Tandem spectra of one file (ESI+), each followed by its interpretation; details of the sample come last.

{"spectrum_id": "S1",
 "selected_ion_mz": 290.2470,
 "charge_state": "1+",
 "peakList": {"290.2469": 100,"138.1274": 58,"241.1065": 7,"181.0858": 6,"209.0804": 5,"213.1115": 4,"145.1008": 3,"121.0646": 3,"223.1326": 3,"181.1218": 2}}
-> Small ions: 138.1274 C9H16N+, 121.0646 C8H9O+. RT = 7.2 min

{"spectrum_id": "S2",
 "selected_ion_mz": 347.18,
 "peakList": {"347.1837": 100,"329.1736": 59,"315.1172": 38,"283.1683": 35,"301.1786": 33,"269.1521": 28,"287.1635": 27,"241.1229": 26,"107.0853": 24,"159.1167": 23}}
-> Small ions: 159.1167 C12H15+, 107.0853 C8H11+. RT = 7.6 min

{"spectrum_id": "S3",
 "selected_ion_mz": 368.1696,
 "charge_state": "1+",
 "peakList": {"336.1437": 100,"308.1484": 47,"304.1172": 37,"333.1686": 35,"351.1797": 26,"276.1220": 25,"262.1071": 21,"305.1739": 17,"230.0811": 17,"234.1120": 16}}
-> Not annotated. RT = 7.5 min

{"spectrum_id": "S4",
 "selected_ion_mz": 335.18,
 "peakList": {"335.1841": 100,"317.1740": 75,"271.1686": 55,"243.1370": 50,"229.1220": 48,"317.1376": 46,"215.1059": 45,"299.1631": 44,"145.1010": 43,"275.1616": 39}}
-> Probably not a sample metabolite as such: calcium adduct ion, CaC14H33NO3S+. (p = 0.63). RT = 7.4 min

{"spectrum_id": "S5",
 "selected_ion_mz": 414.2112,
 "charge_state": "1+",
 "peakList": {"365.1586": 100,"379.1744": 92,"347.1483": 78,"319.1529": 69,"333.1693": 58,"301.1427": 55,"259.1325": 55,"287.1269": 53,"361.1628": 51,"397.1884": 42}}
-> Unassigned. RT = 7.3 min

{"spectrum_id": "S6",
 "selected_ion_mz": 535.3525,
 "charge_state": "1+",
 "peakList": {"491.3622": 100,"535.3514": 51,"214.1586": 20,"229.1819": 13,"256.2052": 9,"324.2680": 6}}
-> No confident match or formula. RT = 7.7 min

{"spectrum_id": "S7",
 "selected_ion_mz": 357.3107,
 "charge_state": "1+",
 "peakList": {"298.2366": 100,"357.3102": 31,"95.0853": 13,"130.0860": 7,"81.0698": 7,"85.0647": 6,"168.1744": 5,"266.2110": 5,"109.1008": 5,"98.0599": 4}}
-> Small ions: 168.1744 C11H22N+, 130.0860 C6H12NO2+, 95.0853 C7H11+, 85.0647 C5H9O+, 81.0698 C6H9+. RT = 7.1 min

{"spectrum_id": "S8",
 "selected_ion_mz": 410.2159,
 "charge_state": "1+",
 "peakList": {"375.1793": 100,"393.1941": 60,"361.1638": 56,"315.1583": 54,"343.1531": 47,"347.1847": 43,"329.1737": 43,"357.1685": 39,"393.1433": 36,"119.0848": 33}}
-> Small ions: 119.0848 C9H11+. RT = 7.6 min

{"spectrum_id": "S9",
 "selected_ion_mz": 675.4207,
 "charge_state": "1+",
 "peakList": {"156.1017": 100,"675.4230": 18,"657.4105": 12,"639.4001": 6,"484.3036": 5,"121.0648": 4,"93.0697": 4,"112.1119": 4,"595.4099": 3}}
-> Small ions: 156.1017 C8H14NO2+. RT = 7.1 min

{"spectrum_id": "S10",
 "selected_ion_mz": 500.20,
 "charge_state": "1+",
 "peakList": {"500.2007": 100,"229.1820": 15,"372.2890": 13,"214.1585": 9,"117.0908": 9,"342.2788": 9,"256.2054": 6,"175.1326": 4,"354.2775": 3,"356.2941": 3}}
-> Small ions: 117.0908 C6H13O2+. RT = 7.6 min

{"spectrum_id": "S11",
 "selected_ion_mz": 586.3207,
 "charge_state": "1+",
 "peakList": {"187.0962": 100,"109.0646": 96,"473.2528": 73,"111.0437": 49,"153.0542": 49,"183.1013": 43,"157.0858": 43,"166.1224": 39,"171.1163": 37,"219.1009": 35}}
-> Small ions: 171.1163 C13H15+, 166.1224 C10H16NO+, 157.0858 C8H13O3+, 111.0437 C6H7O2+, 109.0646 C7H9O+. RT = 7.6 min

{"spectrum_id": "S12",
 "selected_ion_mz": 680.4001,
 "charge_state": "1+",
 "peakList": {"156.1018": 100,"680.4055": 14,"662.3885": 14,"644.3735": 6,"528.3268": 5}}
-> Small ions: 156.1018 C8H14NO2+. RT = 7.5 min

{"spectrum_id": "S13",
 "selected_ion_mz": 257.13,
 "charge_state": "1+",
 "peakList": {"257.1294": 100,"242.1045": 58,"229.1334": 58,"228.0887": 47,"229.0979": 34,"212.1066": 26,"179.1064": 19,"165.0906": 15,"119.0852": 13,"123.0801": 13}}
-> Small ions: 123.0801 C8H11O+, 119.0852 C9H11+. RT = 7.3 min

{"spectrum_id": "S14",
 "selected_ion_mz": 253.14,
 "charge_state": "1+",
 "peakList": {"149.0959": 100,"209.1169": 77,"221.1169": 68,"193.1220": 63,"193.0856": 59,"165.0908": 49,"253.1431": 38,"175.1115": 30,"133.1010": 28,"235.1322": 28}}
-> Unknown. RT = 7.7 min

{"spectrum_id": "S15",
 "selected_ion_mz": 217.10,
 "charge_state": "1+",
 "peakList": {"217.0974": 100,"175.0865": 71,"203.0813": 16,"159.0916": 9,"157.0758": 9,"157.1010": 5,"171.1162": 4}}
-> No confident match or formula. RT = 7.4 min

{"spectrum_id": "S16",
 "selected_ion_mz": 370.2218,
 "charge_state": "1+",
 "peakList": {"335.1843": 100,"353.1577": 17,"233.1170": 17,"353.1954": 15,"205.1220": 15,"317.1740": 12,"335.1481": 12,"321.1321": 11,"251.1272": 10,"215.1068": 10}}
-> No confident match or formula. RT = 7.4 min

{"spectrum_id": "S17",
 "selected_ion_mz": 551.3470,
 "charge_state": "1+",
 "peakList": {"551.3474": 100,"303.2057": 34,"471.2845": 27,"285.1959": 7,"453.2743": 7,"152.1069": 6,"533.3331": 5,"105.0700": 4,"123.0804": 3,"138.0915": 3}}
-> Small ions: 152.1069 C9H14NO+, 138.0915 C8H12NO+, 123.0804 C8H11O+, 105.0700 C8H9+. RT = 7.4 min

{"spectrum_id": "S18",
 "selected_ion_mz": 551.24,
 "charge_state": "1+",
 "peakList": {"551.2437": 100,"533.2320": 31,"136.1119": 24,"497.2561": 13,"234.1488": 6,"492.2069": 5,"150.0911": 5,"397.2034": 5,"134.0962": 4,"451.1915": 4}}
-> Small ions: 150.0911 C9H12NO+, 136.1119 C9H14N+, 134.0962 C9H12N+. RT = 7.6 min

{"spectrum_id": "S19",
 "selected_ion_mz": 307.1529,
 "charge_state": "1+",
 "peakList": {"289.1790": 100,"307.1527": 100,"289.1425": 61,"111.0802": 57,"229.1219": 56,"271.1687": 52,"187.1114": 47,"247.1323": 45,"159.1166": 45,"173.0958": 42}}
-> Small ions: 159.1166 C12H15+, 111.0802 C7H11O+. RT = 7.2 min

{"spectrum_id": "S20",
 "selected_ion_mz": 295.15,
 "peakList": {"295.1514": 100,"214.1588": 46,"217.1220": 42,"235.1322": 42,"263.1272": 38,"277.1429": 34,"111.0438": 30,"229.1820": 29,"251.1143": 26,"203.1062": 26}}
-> Small ions: 111.0438 C6H7O2+. RT = 7.3 min

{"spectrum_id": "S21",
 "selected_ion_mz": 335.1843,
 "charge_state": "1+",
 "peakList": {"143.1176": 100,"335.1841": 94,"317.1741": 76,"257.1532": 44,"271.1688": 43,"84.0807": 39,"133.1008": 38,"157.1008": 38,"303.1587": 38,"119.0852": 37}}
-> Small ions: 157.1008 C12H13+, 143.1176 C7H15N2O+, 119.0852 C9H11+, 84.0807 C5H10N+. Often a marker: 84.0807 (lysine or pipecolate immonium); isomers are possible. RT = 7.7 min

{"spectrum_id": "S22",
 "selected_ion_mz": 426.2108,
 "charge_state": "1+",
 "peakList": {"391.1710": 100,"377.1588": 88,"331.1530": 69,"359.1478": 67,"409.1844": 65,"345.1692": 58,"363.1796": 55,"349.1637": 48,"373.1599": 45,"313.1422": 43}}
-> Unknown. RT = 7.4 min

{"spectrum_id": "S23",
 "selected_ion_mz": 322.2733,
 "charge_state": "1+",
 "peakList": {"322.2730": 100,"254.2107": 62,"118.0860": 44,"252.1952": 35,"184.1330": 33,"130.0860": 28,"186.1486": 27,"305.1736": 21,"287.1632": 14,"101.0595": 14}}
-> Small ions: 130.0860 C6H12NO2+, 118.0860 C5H12NO2+, 101.0595 C5H9O2+. RT = 7.3 min

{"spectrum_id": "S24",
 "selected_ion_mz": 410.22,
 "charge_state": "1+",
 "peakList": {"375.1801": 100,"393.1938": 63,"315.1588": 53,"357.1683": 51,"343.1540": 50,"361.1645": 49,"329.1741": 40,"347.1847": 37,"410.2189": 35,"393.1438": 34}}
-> Unassigned. RT = 7.4 min

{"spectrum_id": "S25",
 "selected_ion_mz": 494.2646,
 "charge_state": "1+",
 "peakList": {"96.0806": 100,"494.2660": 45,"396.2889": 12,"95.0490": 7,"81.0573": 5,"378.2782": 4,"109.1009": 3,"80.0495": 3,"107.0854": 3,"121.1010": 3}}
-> Small ions: 96.0806 C6H10N+, 95.0490 C6H7O+. RT = 7.7 min

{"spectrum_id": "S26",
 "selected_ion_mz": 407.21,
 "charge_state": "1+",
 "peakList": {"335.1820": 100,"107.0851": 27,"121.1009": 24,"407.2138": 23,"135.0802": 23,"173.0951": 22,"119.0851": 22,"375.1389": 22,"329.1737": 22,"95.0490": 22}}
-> Small ions: 135.0802 C9H11O+, 121.1009 C9H13+, 119.0851 C9H11+, 107.0851 C8H11+, 95.0490 C6H7O+. RT = 7.5 min

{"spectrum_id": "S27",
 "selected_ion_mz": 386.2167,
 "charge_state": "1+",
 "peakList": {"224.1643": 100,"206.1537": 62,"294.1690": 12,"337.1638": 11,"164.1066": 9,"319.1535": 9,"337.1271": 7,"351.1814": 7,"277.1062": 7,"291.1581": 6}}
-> Small ions: 164.1066 C10H14NO+. RT = 7.8 min

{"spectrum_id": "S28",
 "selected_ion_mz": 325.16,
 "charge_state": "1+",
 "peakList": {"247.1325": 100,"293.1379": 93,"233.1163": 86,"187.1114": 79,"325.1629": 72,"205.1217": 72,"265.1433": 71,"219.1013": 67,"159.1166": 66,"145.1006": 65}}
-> Probably not a sample metabolite as such: calcium adduct ion, CaC12H31NO4S+. (p = 0.58). RT = 7.5 min

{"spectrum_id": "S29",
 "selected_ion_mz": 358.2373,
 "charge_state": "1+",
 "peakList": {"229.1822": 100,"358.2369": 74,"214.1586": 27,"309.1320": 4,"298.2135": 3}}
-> No confident match or formula. RT = 7.2 min

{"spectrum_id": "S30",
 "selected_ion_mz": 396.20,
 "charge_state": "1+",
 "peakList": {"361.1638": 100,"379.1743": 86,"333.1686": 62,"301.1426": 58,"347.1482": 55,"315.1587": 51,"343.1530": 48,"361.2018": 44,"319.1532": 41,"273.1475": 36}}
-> No confident match or formula. RT = 7.3 min

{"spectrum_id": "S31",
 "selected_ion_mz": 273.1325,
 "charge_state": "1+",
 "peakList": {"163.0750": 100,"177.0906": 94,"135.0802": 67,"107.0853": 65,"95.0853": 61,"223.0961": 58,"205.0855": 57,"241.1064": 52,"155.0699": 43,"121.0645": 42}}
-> Small ions: 155.0699 C8H11O3+, 135.0802 C9H11O+, 121.0645 C8H9O+, 107.0853 C8H11+, 95.0853 C7H11+. RT = 7.1 min

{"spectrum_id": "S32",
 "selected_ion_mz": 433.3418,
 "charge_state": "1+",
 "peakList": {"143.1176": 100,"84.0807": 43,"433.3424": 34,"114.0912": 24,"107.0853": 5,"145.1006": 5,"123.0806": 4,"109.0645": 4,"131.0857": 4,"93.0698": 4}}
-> Small ions: 143.1176 C7H15N2O+, 114.0912 C6H12NO+, 84.0807 C5H10N+. Often a marker: 84.0807 (lysine or pipecolate immonium); isomers are possible. RT = 7.4 min

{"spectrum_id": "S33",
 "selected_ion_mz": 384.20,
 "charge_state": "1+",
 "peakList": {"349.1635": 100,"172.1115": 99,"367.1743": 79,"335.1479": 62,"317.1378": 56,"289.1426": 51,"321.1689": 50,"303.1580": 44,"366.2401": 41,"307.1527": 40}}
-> Small ions: 172.1115 C12H14N+. RT = 7.2 min

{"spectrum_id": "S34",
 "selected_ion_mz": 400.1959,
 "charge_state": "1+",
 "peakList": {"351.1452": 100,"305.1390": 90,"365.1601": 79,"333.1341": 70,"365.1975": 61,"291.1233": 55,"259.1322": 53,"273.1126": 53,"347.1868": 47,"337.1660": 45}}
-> Not annotated. RT = 7.2 min
